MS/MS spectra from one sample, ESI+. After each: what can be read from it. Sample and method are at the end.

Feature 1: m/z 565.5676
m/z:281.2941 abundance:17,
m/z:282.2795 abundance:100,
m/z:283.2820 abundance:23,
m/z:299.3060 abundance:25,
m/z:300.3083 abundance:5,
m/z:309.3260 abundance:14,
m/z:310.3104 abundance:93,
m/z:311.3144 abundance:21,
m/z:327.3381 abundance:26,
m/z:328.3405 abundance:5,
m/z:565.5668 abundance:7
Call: [M+H]+ of C36H72N2O2; probably N-[2-(hexadecanoylamino)ethyl]octadecanamide, CCCCCCCCCCCCCCCCCC(=O)NCCNC(=O)CCCCCCCCCCCCCCC or a near isomer. Class: Fatty Acyls. Observed at 769 s.
Candidates for C36H72N2O2 [M+H]+, with the chance of each: N-[2-(hexadecanoylamino)ethyl]octadecanamide, CCCCCCCCCCCCCCCCCC(=O)NCCNC(=O)CCCCCCCCCCCCCCC (73%); none of these (27%)
Peak formulas, by exact mass: 565.5668 = C36H73N2O2+ precursor; 327.3381 = C20H43N2O+; 310.3104 = C20H40NO+; 309.3260 = C20H41N2+; 299.3060 = C18H39N2O+; 282.2795 = C18H36NO+; 281.2941 = C18H37N2+

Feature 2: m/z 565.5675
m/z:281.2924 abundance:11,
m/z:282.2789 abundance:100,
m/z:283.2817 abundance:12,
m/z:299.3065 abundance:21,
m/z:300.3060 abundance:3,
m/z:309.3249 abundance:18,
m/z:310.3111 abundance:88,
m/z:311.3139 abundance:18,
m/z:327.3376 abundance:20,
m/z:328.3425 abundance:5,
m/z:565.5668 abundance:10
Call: [M+H]+ of C36H72N2O2; probably N-[2-(hexadecanoylamino)ethyl]octadecanamide, CCCCCCCCCCCCCCCCCC(=O)NCCNC(=O)CCCCCCCCCCCCCCC or a near isomer. Observed at 768 s.
Candidates for C36H72N2O2 [M+H]+, with the chance of each: N-[2-(hexadecanoylamino)ethyl]octadecanamide, CCCCCCCCCCCCCCCCCC(=O)NCCNC(=O)CCCCCCCCCCCCCCC (73%); none of these (27%)
Peak formulas, by exact mass: 565.5668 = C36H73N2O2+ precursor; 327.3376 = C20H43N2O+; 310.3111 = C20H40NO+; 309.3249 = C20H41N2+; 299.3065 = C18H39N2O+; 282.2789 = C18H36NO+

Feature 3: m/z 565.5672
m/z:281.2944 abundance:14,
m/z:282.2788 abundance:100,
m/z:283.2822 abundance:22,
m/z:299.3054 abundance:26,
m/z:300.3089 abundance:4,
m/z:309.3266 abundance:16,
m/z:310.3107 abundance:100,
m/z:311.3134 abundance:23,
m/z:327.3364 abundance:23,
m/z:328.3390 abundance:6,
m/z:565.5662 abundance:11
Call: [M+H]+ of C36H72N2O2; probably N-[2-(hexadecanoylamino)ethyl]octadecanamide, CCCCCCCCCCCCCCCCCC(=O)NCCNC(=O)CCCCCCCCCCCCCCC or a near isomer. Class: Fatty Acyls. Observed at 773 s.
Candidates for C36H72N2O2 [M+H]+, with the chance of each: N-[2-(hexadecanoylamino)ethyl]octadecanamide, CCCCCCCCCCCCCCCCCC(=O)NCCNC(=O)CCCCCCCCCCCCCCC (73%); none of these (27%)
Peak formulas, by exact mass: 565.5662 = C36H73N2O2+ precursor; 327.3364 = C20H43N2O+; 310.3107 = C20H40NO+; 309.3266 = C20H41N2+; 299.3054 = C18H39N2O+; 282.2788 = C18H36NO+; 281.2944 = C18H37N2+

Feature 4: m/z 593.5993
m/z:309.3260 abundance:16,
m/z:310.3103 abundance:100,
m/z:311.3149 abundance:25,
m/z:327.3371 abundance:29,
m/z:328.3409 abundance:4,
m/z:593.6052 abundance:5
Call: [M+H]+ of C38H76N2O2; probably CCCCCCCCCCCCCCCCCC(=O)NCCNC(=O)CCCCCCCCCCCCCCCCC or a near isomer. Observed at 687 s.
Candidates for C38H76N2O2 [M+H]+, with the chance of each: CCCCCCCCCCCCCCCCCC(=O)NCCNC(=O)CCCCCCCCCCCCCCCCC (75%); none of these (25%)
Peak formulas, by exact mass: 327.3371 = C20H43N2O+; 310.3103 = C20H40NO+; 309.3260 = C20H41N2+

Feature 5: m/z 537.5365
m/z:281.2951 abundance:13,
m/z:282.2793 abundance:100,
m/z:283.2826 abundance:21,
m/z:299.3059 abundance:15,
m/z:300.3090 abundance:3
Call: [M+H]+ of C34H68N2O2; a weak lead is N-[2-(hexadecanoylamino)ethyl]hexadecanamide, CCCCCCCCCCCCCCCC(=O)NCCNC(=O)CCCCCCCCCCCCCCC or something close to it. Observed at 711 s.
Candidates for C34H68N2O2 [M+H]+, with the chance of each: N-[2-(hexadecanoylamino)ethyl]hexadecanamide, CCCCCCCCCCCCCCCC(=O)NCCNC(=O)CCCCCCCCCCCCCCC (68%); none of these (32%)
Peak formulas, by exact mass: 299.3059 = C18H39N2O+; 282.2793 = C18H36NO+; 281.2951 = C18H37N2+

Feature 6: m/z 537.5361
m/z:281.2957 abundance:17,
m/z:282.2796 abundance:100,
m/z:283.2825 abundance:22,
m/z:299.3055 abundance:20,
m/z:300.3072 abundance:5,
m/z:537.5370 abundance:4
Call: [M+H]+ of C34H68N2O2; a weak lead is N-[2-(hexadecanoylamino)ethyl]hexadecanamide, CCCCCCCCCCCCCCCC(=O)NCCNC(=O)CCCCCCCCCCCCCCC or something close to it. Class: Fatty Acyls. Observed at 708 s.
Candidates for C34H68N2O2 [M+H]+, with the chance of each: N-[2-(hexadecanoylamino)ethyl]hexadecanamide, CCCCCCCCCCCCCCCC(=O)NCCNC(=O)CCCCCCCCCCCCCCC (68%); none of these (32%)
Peak formulas, by exact mass: 537.5370 = C34H69N2O2+ precursor; 299.3055 = C18H39N2O+; 282.2796 = C18H36NO+; 281.2957 = C18H37N2+

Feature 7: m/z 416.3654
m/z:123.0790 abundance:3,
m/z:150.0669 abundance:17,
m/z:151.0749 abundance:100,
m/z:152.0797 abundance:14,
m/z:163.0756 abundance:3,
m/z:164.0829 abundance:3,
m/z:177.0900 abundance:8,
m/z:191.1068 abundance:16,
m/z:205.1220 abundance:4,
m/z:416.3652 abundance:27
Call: Candidate ion formulas, none certain: C26H46N3O+, score 0.33. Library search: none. Observed at 646 s.

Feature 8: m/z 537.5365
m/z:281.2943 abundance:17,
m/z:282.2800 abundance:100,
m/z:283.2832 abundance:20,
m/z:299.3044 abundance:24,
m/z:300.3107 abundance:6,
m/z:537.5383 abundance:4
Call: [M+H]+ of C34H68N2O2; a weak lead is N-[2-(hexadecanoylamino)ethyl]hexadecanamide, CCCCCCCCCCCCCCCC(=O)NCCNC(=O)CCCCCCCCCCCCCCC or something close to it. Observed at 706 s.
Candidates for C34H68N2O2 [M+H]+, with the chance of each: N-[2-(hexadecanoylamino)ethyl]hexadecanamide, CCCCCCCCCCCCCCCC(=O)NCCNC(=O)CCCCCCCCCCCCCCC (68%); none of these (32%)
Peak formulas, by exact mass: 537.5383 = C34H69N2O2+ precursor; 299.3044 = C18H39N2O+; 282.2800 = C18H36NO+; 281.2943 = C18H37N2+

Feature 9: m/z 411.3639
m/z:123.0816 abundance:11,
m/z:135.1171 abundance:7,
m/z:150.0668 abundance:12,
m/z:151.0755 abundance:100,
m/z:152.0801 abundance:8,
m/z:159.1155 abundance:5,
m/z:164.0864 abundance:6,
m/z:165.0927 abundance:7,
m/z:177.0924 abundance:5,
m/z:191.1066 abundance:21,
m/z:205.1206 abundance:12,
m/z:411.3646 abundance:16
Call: Tentative composition C29H47O+. This ion alone may not settle the call. Much of the strong signal is not assigned to this ion. Observed at 625 s.

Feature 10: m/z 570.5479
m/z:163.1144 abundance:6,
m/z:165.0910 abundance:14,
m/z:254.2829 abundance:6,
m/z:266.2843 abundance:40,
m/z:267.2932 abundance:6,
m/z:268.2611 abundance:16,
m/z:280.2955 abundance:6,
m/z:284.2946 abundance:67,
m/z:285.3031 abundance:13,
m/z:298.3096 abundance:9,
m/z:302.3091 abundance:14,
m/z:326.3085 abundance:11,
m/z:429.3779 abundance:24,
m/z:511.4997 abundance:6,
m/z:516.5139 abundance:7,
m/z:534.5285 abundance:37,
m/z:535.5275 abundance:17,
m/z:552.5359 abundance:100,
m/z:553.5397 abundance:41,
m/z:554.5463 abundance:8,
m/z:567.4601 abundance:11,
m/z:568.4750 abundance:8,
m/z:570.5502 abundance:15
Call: A weak lead: Cer 35:0;O3, C35H71NO4, [M+H]+. Observed at 663 s.
Peak formulas, by exact mass: 570.5502 = C35H72NO4+ precursor; 552.5359 = C35H70NO3+ (loss of H2O); 516.5139 = C35H66NO+ (loss of 3 H2O); 298.3096 = C19H40NO+; 284.2946 = C18H38NO+; 266.2843 = C18H36N+; 254.2829 = C17H36N+; 165.0910 = C10H13O2+

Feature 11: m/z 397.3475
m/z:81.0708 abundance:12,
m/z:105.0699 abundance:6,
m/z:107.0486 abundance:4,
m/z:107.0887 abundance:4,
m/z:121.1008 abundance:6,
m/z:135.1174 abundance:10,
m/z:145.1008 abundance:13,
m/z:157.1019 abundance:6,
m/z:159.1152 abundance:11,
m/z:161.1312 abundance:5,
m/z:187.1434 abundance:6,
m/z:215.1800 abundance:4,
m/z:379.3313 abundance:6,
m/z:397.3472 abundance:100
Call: Tentatively Ergosterol, CC(C)C(C)C=CC(C)C1CCC2C3=CC=C4CC(O)CCC4(C)C3CCC21C (C28H44O, [M+H]+). Observed at 654 s.
Candidates for C28H44O [M+H]+, with the chance of each: Ergosterol, CC(C)C(C)C=CC(C)C1CCC2C3=CC=C4CC(O)CCC4(C)C3CCC21C (58%); Vitamin D2, C=C1CCC(O)CC1=CC=C1CCCC2(C)C1CCC2C(C)C=CC(C)C(C)C (8%); CC(CC1CCCCC1)C1CCC2C3=CC=C4CC(O)CCC4(C)C3CCC21C (7%); CC(C)C(C)C=CC(C)C1CCC2C3CCC4CC=CCC4(C)C3C(=O)CC12C (4%); none of these (23%)
Peak formulas, by exact mass: 397.3472 = C28H45O+ precursor; 215.1800 = C16H23+; 157.1019 = C12H13+; 145.1008 = C11H13+; 135.1174 = C10H15+; 121.1008 = C9H13+; 107.0486 = C7H7O+; 105.0699 = C8H9+; 81.0708 = C6H9+

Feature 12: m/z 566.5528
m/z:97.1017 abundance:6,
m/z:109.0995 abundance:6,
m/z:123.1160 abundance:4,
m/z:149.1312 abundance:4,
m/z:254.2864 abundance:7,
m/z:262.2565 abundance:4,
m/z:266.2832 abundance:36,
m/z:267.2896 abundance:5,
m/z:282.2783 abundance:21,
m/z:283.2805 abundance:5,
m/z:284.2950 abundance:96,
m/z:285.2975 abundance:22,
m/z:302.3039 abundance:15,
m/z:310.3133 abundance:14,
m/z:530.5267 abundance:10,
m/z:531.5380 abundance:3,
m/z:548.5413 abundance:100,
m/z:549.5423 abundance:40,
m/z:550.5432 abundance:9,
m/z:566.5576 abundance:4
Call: A weak lead: Cer 36:1;O2, C36H71NO3, [M+H]+. Observed at 698 s.
Peak formulas, by exact mass: 566.5576 = C36H72NO3+ precursor; 548.5413 = C36H70NO2+ (loss of H2O); 530.5267 = C36H68NO+ (loss of 2 H2O); 302.3039 = C18H40NO2+; 284.2950 = C18H38NO+; 282.2783 = C18H36NO+; 266.2832 = C18H36N+; 97.1017 = C7H13+

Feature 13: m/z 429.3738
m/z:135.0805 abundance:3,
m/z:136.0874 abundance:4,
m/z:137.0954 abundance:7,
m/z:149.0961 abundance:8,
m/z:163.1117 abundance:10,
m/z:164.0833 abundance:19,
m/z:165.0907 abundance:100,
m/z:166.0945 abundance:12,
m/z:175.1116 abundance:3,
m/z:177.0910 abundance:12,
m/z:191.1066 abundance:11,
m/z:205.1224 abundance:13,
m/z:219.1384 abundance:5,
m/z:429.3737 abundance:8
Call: Likely formula C29H48O2 ([M+H]+, ion C29H49O2+). Observed at 664 s.
Candidates for C29H48O2 [M+H]+, with the chance of each: C=C(C)CCCC(C)CCCC(C)CCCC1(C)CCc2c(C)c(O)c(C)c(C)c2O1 (30%); C=C(C)C(CCC(C)CCCC(C)C)CCC1(C)CCc2c(C)c(O)c(C)c(C)c2O1 (3%); none of these (67%)
Peak formulas, by exact mass: 429.3737 = C29H49O2+ precursor; 219.1384 = C14H19O2+; 205.1224 = C13H17O2+; 191.1066 = C12H15O2+; 177.0910 = C11H13O2+; 165.0907 = C10H13O2+; 164.0833 = C10H12O2+•; 163.1117 = C11H15O+; 149.0961 = C10H13O+; 137.0954 = C9H13O+

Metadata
Sample origin: Homo sapiens
MS platform: maXis
Study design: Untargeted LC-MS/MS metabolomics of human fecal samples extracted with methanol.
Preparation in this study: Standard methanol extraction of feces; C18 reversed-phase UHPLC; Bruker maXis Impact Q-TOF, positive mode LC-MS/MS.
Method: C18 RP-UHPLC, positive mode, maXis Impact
Material: feces
Extract: methanol
Project: DDW fecal samples
Keywords: human, fecal
